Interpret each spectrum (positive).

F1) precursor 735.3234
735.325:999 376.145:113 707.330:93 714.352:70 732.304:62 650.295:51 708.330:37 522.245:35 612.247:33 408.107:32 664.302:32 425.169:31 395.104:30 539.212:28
[M+Na]+ of C37H44N8O7; a weak lead is Citrusin II, CC1NC(=O)C2CCCN2C(=O)CNC(=O)CNC(=O)C(Cc2c[nH]c3ccccc23)NC(=O)C(Cc2ccccc2)NC(=O)C2CCCN2C1=O or something close to it. This scan alone may not settle the call. RT 236 s.
Assigned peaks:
  735.325 C37H44N8NaO7+ precursor
  707.330 C36H44N8NaO6+

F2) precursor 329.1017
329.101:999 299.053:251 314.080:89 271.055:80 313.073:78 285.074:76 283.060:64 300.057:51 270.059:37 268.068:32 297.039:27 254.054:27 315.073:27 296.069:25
Likely formula C18H16O6 ([M+H]+, ion C18H17O6+). RT 243 s.
Assigned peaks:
  329.101 C18H17O6+ precursor
  299.053 C16H11O6+
  285.074 C16H13O5+
  283.060 C16H11O5+
Possible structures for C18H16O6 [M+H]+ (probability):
  0.10 4'-Hydroxy-5,6,7-trimethoxyflavone, COc1cc2oc(-c3ccc(O)cc3)cc(=O)c2c(OC)c1OC
  0.05 6-hydroxy-2-(2,3,4-trimethoxyphenyl)chromen-4-one, COc1ccc(-c2cc(=O)c3cc(O)ccc3o2)c(OC)c1OC
  0.04 2-(2-hydroxyphenyl)-5,6,7-trimethoxychromen-4-one, COc1cc2oc(-c3ccccc3O)cc(=O)c2c(OC)c1OC
  0.04 2-(4-hydroxyphenyl)-6,7,8-trimethoxychromen-4-one, COc1cc2c(=O)cc(-c3ccc(O)cc3)oc2c(OC)c1OC
  0.77 other

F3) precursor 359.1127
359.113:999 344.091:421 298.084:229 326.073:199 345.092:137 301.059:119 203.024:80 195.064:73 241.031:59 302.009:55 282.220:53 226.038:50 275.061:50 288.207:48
Likely formula C19H18O7 ([M+H]+, ion C19H19O7+). RT 244 s.

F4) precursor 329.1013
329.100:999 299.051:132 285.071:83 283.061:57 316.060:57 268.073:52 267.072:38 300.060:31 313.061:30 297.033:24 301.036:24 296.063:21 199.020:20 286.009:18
Likely formula C18H16O6 ([M+H]+, ion C18H17O6+). RT 246 s.

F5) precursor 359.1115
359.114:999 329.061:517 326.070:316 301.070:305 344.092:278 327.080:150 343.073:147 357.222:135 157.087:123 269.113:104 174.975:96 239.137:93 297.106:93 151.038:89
Likely formula C19H18O7 ([M+H]+, ion C19H19O7+). RT 249 s.

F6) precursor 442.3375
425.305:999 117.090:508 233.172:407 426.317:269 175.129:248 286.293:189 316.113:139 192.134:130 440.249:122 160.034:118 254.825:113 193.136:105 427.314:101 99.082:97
Best ion formula, uncertain: C21H48NO8+. Another ion of the same compound would help confirm this. RT 256 s.

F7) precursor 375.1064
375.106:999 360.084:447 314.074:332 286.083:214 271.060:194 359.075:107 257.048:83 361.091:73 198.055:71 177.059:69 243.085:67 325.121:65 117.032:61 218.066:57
Likely formula C19H18O8 ([M+H]+, ion C19H19O8+). Likely class: Flavonoids. RT 263 s.
Assigned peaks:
  375.106 C19H19O8+ precursor
  361.091 C18H17O8+
  359.075 C18H15O8+
  271.060 C15H11O5+
  243.085 C11H15O6+
  117.032 C8H5O+

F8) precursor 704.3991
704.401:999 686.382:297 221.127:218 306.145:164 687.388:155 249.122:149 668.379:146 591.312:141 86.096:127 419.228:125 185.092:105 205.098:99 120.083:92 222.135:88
Likely formula C34H53N7O9 ([M+H]+, ion C34H54N7O9+). This scan alone may not settle the call. RT 268 s.
Assigned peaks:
  704.401 C34H54N7O9+ precursor
  686.382 C34H52N7O8+
  668.379 C34H50N7O7+
  249.122 C13H17N2O3+
  221.127 C12H17N2O2+
  205.098 C11H13N2O2+
  185.092 C8H13N2O3+
  86.096 C5H12N+

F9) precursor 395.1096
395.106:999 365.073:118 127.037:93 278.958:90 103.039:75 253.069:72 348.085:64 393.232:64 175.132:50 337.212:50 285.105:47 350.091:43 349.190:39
Best ion formula, uncertain: C20H20NaO7+. This scan alone may not settle the call. RT 269 s.

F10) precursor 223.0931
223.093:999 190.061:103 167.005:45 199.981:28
The ion is C10H16NaO4+. Another ion of the same compound would help confirm this. RT 270 s.

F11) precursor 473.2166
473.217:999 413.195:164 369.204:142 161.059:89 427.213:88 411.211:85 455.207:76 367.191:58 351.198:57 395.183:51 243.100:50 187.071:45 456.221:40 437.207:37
Best ion formula, uncertain: C26H33O8+. RT 281 s.
Assigned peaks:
  473.217 C26H33O8+ precursor
  455.207 C26H31O7+
  427.213 C25H31O6+
  413.195 C24H29O6+
  395.183 C24H27O5+
  369.204 C23H29O4+
  367.191 C23H27O4+
  243.100 C15H15O3+
  161.059 C10H9O2+
Possible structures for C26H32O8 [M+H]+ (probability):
  0.10 CC1(C)OC2CC(=O)OCC23C1CC(O)C1(C)C3CCC2(C)C(c3ccoc3)OC(=O)C3OC321
  0.07 berkeleyacetal A, COC(=O)C12C(=O)C(C)OC3OC(=O)C(C)(CC4C(C)=C5CC(=O)OC(C)(C)C5=CCC41C)C32
  0.03 Isoobacunoic acid, CC1(C)OC(CC(=O)O)C2(C)C1CC(=O)C1(C)C2CCC2(C)C(c3ccoc3)OC(=O)C3OC321
  0.80 other

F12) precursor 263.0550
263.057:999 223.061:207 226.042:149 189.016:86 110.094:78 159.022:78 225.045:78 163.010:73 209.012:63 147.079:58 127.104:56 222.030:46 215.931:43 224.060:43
Likely siloxane background ion. This scan alone may not settle the call. RT 284 s.

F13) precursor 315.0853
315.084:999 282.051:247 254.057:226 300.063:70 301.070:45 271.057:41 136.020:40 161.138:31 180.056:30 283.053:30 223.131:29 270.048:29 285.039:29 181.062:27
Likely formula C17H14O6 ([M+H]+, ion C17H15O6+). RT 285 s.
Assigned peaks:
  315.084 C17H15O6+ precursor
  301.070 C16H13O6+
  285.039 C15H9O6+
  271.057 C15H11O5+
  181.062 C13H9O+

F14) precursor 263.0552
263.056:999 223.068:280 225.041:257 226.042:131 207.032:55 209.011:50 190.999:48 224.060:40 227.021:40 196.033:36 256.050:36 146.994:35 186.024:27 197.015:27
Likely siloxane background ion. RT 286 s.

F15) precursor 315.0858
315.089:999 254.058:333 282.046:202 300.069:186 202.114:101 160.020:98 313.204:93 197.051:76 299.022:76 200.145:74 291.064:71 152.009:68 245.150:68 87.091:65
Best ion formula, uncertain: C17H15O6+. RT 286 s.

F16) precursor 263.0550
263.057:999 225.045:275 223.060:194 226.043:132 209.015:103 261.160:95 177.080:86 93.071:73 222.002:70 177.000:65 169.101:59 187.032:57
Likely siloxane background ion. This scan alone may not settle the call. RT 287 s.

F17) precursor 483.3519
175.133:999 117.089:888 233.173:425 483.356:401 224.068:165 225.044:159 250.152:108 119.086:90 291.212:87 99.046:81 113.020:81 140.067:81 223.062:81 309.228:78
Likely PPG (8), CC(O)COC(C)COC(C)COC(C)COC(C)COC(C)COC(C)COC(C)CO (C24H50O9, [M+H]+). Likely class: Organooxygen compounds. RT 287 s.
Assigned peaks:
  483.356 C24H51O9+ precursor
  309.228 C15H33O6+
  233.173 C12H25O4+
  175.133 C9H19O3+
  119.086 C9H11+
  117.089 C6H13O2+
Possible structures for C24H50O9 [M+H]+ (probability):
  0.82 PPG (8), CC(O)COC(C)COC(C)COC(C)COC(C)COC(C)COC(C)COC(C)CO
  0.18 other

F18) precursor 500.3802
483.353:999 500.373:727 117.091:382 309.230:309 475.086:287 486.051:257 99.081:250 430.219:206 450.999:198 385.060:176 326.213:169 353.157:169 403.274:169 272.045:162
Best ion formula, uncertain: C24H54NO9+. This scan alone may not settle the call. RT 290 s.

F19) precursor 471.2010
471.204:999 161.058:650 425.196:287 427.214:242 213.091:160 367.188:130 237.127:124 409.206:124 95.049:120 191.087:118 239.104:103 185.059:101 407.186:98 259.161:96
Likely Limonin, CC1(C)OC2CC(=O)OCC23C1CC(=O)C1(C)C3CCC2(C)C(c3ccoc3)OC(=O)C3OC321 (C26H30O8, [M+H]+). RT 291 s.
Assigned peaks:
  471.204 C26H31O8+ precursor
  427.214 C25H31O6+
  425.196 C25H29O6+
  407.186 C25H27O5+
  367.188 C23H27O4+
  239.104 C16H15O2+
  237.127 C17H17O+
  213.091 C14H13O2+
  185.059 C12H9O2+
  161.058 C10H9O2+
  95.049 C6H7O+
Possible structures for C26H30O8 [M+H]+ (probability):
  0.80 Limonin, CC1(C)OC2CC(=O)OCC23C1CC(=O)C1(C)C3CCC2(C)C(c3ccoc3)OC(=O)C3OC321
  0.04 CC1(C)OC2CCC(=O)OC23C1CC(=O)C1(C)C3CCC2(C)C(c3ccoc3)OC(=O)C3OC321
  0.04 CC1(O)CC2CC(=O)OCC23C1CC(=O)C1(C)C3CCC2(C)C(c3ccoc3)OC(=O)C3OC321
  0.12 other

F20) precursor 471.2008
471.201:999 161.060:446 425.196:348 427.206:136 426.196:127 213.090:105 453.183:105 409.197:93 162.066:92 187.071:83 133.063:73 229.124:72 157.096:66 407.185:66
[M+H]+ of C26H30O8; probably Limonin, CC1(C)OC2CC(=O)OCC23C1CC(=O)C1(C)C3CCC2(C)C(c3ccoc3)OC(=O)C3OC321 or a near isomer. RT 292 s.
Assigned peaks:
  471.201 C26H31O8+ precursor
  425.196 C25H29O6+
  409.197 C25H29O5+
  407.185 C25H27O5+
  213.090 C14H13O2+
  161.060 C10H9O2+
Possible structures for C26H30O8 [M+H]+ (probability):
  0.36 Limonin, CC1(C)OC2CC(=O)OCC23C1CC(=O)C1(C)C3CCC2(C)C(c3ccoc3)OC(=O)C3OC321
  0.20 CC1(C)OC2CC(=O)OCC23C1CC(=O)C1(C)C3CCC2(C)C(c3ccco3)OC(=O)C3OC321
  0.06 CC12COC3C1C(C)(C=CC(=O)O2)C1CCC2(C)C(c4ccoc4)OC(=O)C4OC42C1(C)C3O
  0.05 CC1(C)OC2CCC(=O)OC23C1CC(=O)C1(C)C3CCC2(C)C(c3ccoc3)OC(=O)C3OC321
  0.05 CC1(C)OC2CC(=O)OCC23C1C(=O)CC1(C)C3CCC2(C)C(c3ccoc3)OC(=O)C3OC321
  0.28 other

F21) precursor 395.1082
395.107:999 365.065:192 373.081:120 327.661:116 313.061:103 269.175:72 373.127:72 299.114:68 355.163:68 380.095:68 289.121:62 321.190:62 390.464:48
The ion is C20H20NaO7+. This scan alone may not settle the call. RT 293 s.

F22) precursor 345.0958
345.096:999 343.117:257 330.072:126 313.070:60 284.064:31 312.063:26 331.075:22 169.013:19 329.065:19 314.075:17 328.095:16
The ion is C18H17O7+. RT 295 s.

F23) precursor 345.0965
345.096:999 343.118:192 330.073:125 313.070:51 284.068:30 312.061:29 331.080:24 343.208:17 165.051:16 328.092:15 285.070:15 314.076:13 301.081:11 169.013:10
The ion is C18H17O7+. RT 295 s.
Assigned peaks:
  345.096 C18H17O7+ precursor
  331.080 C17H15O7+
  313.070 C17H13O6+
  169.013 C7H5O5+

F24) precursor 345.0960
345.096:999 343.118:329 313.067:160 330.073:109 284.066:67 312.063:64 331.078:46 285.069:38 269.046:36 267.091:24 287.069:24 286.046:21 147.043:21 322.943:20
The ion is C18H17O7+. RT 296 s.
Assigned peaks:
  345.096 C18H17O7+ precursor
  313.067 C17H13O6+
  269.046 C15H9O5+
  147.043 C9H7O2+

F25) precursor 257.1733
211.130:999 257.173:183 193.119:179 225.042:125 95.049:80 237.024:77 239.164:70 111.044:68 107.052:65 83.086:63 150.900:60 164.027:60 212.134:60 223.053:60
Best ion formula, uncertain: C14H25O4+. This scan alone may not settle the call. RT 296 s.
Assigned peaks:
  257.173 C14H25O4+ precursor
  239.164 C14H23O3+
  211.130 C12H19O3+
  111.044 C6H7O2+
  95.049 C6H7O+
  83.086 C6H11+

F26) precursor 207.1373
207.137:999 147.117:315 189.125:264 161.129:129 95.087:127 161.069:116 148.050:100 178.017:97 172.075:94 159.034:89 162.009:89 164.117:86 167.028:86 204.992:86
The ion is C13H19O2+. RT 302 s.

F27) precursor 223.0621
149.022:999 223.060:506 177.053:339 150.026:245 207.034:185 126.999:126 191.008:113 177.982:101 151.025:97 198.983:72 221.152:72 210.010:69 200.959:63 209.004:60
Probably not a sample metabolite as such: calcium adduct ion, CaC10H15O3+. RT 305 s.

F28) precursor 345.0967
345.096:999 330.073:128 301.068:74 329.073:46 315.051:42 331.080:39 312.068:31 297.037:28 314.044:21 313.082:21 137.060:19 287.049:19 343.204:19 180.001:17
Likely formula C18H16O7 ([M+H]+, ion C18H17O7+). RT 306 s.
Assigned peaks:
  345.096 C18H17O7+ precursor
  331.080 C17H15O7+
  315.051 C16H11O7+
  301.068 C16H13O6+
  297.037 C16H9O6+
  137.060 C8H9O2+
Possible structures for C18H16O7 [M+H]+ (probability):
  0.10 Cirsilineol, COc1cc(-c2cc(=O)c3c(O)c(OC)c(OC)cc3o2)ccc1O
  0.04 3',5'-dihydroxy-5,7,4'-trimethoxyflavone, COc1cc(OC)c2c(=O)cc(-c3cc(O)c(OC)c(O)c3)oc2c1
  0.86 other

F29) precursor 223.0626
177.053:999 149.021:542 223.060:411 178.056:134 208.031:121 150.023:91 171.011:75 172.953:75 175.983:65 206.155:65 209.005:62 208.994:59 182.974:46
Probably not a sample metabolite as such: calcium adduct ion, CaC10H15O3+. RT 306 s.

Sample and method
Source: Citrus sinensis
MS platform: maXis 4G
Study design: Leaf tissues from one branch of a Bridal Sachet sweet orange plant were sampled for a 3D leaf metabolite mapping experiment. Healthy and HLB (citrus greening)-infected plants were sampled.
Extract: ethanol (100%)
Material: leaf
Project: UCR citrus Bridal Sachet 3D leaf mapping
